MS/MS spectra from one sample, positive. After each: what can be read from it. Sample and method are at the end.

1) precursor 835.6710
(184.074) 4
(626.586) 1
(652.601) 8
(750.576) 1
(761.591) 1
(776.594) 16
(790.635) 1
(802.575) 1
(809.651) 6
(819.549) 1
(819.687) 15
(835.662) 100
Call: Mass differences fit C3H9N to 776.594. C47H93N2NaO6P+; most likely C47H93N2O6P as [M+Na]+. No structure assigned. Likely class: Sphingolipids. tR 7.6 min.

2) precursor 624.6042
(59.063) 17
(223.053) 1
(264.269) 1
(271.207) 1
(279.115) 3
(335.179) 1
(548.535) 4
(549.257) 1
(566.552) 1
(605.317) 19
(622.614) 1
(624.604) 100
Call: Reads as inorganic or metal-containing ion. A better scan would help confirm this. tR 7.4 min.

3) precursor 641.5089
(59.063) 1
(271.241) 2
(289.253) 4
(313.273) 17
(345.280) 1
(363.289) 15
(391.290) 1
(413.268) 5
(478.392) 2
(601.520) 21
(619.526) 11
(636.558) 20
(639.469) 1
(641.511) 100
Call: Main product ions: 413.268 C24H38NaO4+, 313.273 C19H37O3+. Ion formula probably C39H70NaO5+. tR 7.7 min.

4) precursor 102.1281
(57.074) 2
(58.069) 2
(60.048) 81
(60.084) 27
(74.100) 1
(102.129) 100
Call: Ion formula probably C6H16N+. tR 7.5 min.

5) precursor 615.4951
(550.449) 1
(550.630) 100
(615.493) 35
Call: Ion formula C37H68NaO5+; adduct and structure open. This ion alone may not settle the call. Some main peaks are unassigned, so the spectrum may be mixed. tR 7.6 min.

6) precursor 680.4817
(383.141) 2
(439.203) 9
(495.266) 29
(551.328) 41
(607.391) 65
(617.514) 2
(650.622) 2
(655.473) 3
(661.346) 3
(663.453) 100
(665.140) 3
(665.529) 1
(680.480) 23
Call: Mass differences fit NH3 to 663.453. Fragments: 663.453 C42H64O4P+, 607.391 C38H56O4P+. [M+NH4]+ of C42H63O4P; best candidate, uncertain: Tris(2,4-di-tert-butylphenyl)phosphate, CC(C)(C)c1ccc(OP(=O)(Oc2ccc(C(C)(C)C)cc2C(C)(C)C)Oc2ccc(C(C)(C)C)cc2C(C)(C)C)c(C(C)(C)C)c1. Likely class: Organic phosphoric acids and derivatives. tR 7.6 min.
Chance of each structure for C42H63O4P [M+NH4]+: Tris(2,4-di-tert-butylphenyl)phosphate, CC(C)(C)c1ccc(OP(=O)(Oc2ccc(C(C)(C)C)cc2C(C)(C)C)Oc2ccc(C(C)(C)C)cc2C(C)(C)C)c(C(C)(C)C)c1: 0.53; tris(3,5-ditert-butylphenyl) phosphate, CC(C)(C)c1cc(OP(=O)(Oc2cc(C(C)(C)C)cc(C(C)(C)C)c2)Oc2cc(C(C)(C)C)cc(C(C)(C)C)c2)cc(C(C)(C)C)c1: 0.04; other: 0.43

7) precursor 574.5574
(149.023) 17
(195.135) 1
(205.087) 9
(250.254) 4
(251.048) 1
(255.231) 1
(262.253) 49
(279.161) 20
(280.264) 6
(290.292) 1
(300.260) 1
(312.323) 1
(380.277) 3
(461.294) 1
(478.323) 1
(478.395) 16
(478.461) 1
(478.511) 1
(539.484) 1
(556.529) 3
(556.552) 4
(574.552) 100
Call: A weak lead: Cer 38:2;O2, C38H73NO3, [M+H-H2O]+. tR 7.5 min.

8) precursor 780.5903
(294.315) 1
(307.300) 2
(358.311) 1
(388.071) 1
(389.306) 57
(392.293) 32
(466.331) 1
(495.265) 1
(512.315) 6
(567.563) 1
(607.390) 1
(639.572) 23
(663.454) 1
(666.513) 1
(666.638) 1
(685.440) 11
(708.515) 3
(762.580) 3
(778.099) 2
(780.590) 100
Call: Mass differences fit C2H8NO4P to 639.572. A weak lead: PE O-40:5, C45H82NO7P, [M+H]+. tR 7.6 min.

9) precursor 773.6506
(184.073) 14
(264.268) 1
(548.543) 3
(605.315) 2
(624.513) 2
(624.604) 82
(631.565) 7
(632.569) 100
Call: Ion formula probably C44H90N2O6P+. A better scan would help confirm this. tR 7.4 min.

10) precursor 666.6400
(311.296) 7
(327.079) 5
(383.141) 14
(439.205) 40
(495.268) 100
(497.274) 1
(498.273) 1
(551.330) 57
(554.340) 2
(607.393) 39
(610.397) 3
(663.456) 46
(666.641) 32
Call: Ion formula probably C42H84NO4+. Some main peaks are unassigned, so the spectrum may be mixed. tR 7.6 min.

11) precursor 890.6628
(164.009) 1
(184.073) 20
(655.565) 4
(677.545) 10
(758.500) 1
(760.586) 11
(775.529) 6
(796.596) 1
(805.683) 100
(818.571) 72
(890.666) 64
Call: Fragments: 818.571 C47H81NO8P+, 775.529 C45H76O8P+, 677.545 C38H78O7P+, 655.565 C43H75O4+, 184.073 C5H15NO4P+. Ion formula probably C52H93NO8P+. tR 7.3 min.

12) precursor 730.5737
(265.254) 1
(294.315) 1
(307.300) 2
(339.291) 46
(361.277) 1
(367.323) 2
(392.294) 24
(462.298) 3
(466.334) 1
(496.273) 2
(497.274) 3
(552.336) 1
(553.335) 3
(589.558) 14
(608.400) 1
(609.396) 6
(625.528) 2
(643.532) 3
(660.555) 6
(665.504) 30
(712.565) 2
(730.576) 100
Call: Mass differences fit C2H8NO4P to 589.558. A weak lead: PE O-36:2, C41H80NO7P, [M+H]+. tR 7.6 min.

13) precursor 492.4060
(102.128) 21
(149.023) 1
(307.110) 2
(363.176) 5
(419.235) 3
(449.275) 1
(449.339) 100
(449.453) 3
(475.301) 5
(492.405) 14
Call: Ion formula probably C30H54NO4+. A better scan would help confirm this. Some main peaks are unassigned, so the spectrum may be mixed. tR 7.7 min.

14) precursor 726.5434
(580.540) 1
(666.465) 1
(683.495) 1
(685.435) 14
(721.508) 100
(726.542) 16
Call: Ion formula probably C39H78NNaO7P+. A better scan would help confirm this. Some main peaks are unassigned, so the spectrum may be mixed. tR 7.6 min.

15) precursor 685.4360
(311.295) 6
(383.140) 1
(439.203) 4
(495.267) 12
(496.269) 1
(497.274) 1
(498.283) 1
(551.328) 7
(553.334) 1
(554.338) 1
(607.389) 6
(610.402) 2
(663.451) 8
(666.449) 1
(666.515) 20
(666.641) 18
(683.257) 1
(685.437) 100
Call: Mass differences fit C6H6 to 607.389. Ion formula C42H63NaO4P+; adduct and structure open. A better scan would help confirm this. tR 7.6 min.

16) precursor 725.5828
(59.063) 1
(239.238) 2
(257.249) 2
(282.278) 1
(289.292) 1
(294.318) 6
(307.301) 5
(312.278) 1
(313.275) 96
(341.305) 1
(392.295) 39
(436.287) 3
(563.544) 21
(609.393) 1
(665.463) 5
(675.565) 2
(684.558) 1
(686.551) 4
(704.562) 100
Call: Ion formula probably C45H77N2O5+. This ion alone may not settle the call. tR 7.5 min.

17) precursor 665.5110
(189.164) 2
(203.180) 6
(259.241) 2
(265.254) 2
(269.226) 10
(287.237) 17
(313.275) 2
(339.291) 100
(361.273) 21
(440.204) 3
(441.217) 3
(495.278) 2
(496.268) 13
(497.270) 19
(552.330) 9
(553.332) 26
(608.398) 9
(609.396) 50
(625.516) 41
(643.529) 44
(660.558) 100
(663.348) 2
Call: Ion formula C41H70NaO5+; adduct and structure open. This ion alone may not settle the call. tR 7.6 min.

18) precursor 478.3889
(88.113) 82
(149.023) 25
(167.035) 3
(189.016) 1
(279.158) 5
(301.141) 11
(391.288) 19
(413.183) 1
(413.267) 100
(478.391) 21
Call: Ion formula probably C29H52NO4+. A better scan would help confirm this. tR 7.7 min.

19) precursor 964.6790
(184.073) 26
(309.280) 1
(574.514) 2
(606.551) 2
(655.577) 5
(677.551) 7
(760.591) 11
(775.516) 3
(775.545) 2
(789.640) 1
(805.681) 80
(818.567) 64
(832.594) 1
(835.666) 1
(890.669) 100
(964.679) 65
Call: Ion formula probably C58H95NO8P+. A better scan would help confirm this. tR 7.4 min.

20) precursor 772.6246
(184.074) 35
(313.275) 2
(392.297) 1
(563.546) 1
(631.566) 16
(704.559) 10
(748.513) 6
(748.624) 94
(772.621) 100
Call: Mass differences fit C5H8 to 704.559. Main product ions: 704.559 C39H79NO7P+, 631.566 C41H75O4+, 184.074 C5H15NO4P+. Ion formula probably C44H87NO7P+. tR 7.5 min.

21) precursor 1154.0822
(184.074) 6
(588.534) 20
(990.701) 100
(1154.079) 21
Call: Ion formula C72H142N2NaO6+; adduct and structure open. This ion alone may not settle the call. Some main peaks are unassigned, so the spectrum may be mixed. tR 7.4 min.

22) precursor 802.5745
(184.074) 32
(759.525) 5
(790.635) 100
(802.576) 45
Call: Ion formula C45H82NNaO7P+; adduct and structure open. This ion alone may not settle the call. Some main peaks are unassigned, so the spectrum may be mixed. tR 7.6 min.

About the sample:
Source: Mus musculus
Time: 1 year old
Genotype: wild type
Material: retinal tissue
Dataset: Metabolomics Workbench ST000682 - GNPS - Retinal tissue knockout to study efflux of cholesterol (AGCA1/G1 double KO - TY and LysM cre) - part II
Keywords: Metabolomics Workbench, ST000682, MS analysis
